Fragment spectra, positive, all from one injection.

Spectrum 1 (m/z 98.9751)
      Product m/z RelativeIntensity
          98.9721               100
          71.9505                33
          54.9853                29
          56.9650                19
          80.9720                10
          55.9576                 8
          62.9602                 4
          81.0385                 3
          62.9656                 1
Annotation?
Reads as inorganic or metal-containing ion. tR 0.1 min.

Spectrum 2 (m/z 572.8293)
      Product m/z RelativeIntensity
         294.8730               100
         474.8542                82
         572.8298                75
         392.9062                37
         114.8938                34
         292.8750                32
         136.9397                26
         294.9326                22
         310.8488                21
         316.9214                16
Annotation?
Reads as inorganic or metal-containing ion. tR 0.4 min.

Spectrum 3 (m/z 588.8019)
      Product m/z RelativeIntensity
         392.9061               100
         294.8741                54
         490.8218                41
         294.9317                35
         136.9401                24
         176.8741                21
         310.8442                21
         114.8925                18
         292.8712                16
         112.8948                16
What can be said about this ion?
Reads as inorganic or metal-containing ion. tR 0.5 min.

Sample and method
Source: Homo sapiens
Time: about 3 weeks, before tenth ECT
Material: blood plasma
Treatment: electroconvulsive therapy
Method: QTOF positive mode
Clinical group: treatment-resistant depression
Project: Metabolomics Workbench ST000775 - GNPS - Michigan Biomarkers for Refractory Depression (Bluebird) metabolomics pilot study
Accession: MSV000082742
